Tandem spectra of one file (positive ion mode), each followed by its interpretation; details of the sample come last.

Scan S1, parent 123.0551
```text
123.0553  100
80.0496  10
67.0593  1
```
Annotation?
Likely formula C6H6N2O ([M+H]+, ion C6H7N2O+). A better scan would help confirm this. Retention time: 426 s. Energy setting: 40.
Assigned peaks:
  80.0496 = C5H6N+
  123.0553 = precursor
Ranked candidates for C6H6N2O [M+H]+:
  Nicotinamide, NC(=O)c1cccnc1, p=43%
  Isonicotinamide, NC(=O)c1ccncc1, p=20%
  4H-pyrrolo[1,2-e][1,2,5]oxadiazine, C1=NOc2cccn2C1, p=5%
  none of these, p=32%

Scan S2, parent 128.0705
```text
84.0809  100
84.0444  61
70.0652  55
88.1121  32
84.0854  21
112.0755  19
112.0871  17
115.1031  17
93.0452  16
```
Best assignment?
Ion formula probably C6H10NO2+. Retention time: 430 s. Energy setting: 40.
Assigned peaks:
  70.0652 = C4H8N+
  84.0444 = C4H6NO+
  84.0809 = C5H10N+

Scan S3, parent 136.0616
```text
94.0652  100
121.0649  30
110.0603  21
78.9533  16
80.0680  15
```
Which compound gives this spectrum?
Ion formula probably C5H6N5+. A better scan would help confirm this. Some main peaks are unassigned, so the spectrum may be mixed. Retention time: 428 s. Energy setting: 40.

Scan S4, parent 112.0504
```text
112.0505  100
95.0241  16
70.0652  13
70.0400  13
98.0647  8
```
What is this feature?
Likely formula C4H5N3O ([M+H]+, ion C4H6N3O+). The spectrum may be mixed. Retention time: 433 s. Energy setting: 40.
Assigned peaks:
  95.0241 = C4H3N2O+
  112.0505 = precursor
Ranked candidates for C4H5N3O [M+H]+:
  Cytosine, N=c1ccnc(O)[nH]1, p=27%
  N-[amino(cyano)methylidene]acetamide, CC(=O)N=C(N)C#N, p=9%
  none of these, p=64%

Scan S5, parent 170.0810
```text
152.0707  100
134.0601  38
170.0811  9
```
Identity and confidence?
Likely pyridoxine, Cc1ncc(CO)c(CO)c1O or a close isomer (C8H11NO3, [M+H]+). Retention time: 435 s. Energy setting: 40.
Assigned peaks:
  134.0601 = C8H8NO+
  152.0707 = C8H10NO2+
  170.0811 = precursor
Ranked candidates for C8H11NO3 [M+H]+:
  pyridoxine, Cc1ncc(CO)c(CO)c1O, p=46%
  none of these, p=54%

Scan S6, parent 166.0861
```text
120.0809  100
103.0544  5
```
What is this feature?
Likely Phenylalanine, NC(Cc1ccccc1)C(=O)O (C9H11NO2, [M+H]+). Retention time: 431 s. Energy setting: 40.
Assigned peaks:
  103.0544 = C8H7+
  120.0809 = C8H10N+ phenylalanine immonium
Ranked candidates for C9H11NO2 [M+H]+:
  Phenylalanine, NC(Cc1ccccc1)C(=O)O, p=79%
  none of these, p=21%

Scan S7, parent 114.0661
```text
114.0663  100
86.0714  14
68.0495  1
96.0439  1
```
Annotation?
Likely formula C4H7N3O ([M+H]+, ion C4H8N3O+). Retention time: 426 s. Energy setting: 40.
Assigned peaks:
  86.0714 = C3H8N3+
  114.0663 = precursor
Ranked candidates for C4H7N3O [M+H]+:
  Creatinine, CN1CC(=O)NC1=N, p=27%
  none of these, p=73%

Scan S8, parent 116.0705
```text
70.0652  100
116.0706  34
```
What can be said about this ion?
Likely Proline, O=C(O)C1CCCN1 or a close isomer (C5H9NO2, [M+H]+). Retention time: 426 s. Energy setting: 40.
Assigned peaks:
  70.0652 = C4H8N+
  116.0706 = precursor
Ranked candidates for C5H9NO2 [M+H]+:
  Proline, O=C(O)C1CCCN1, p=49%
  none of these, p=51%

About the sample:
Species: Mus musculus
Mass spectrometer: Thermo Q Exactive Plus Orbitrap
Study design: Bone marrow-derived macrophages from wild-type and ApoE-knockout mice were profiled by HILIC LC-MS metabolomics to test how ApoE affects mitochondrial and central carbon metabolism. Wild-type cells were also stimulated with IL-4.
Dose: 20 ng/mL
Treatment: IL-4
Time: 16 hours
Genotype: wild type
Material: bone marrow-derived macrophages
Project: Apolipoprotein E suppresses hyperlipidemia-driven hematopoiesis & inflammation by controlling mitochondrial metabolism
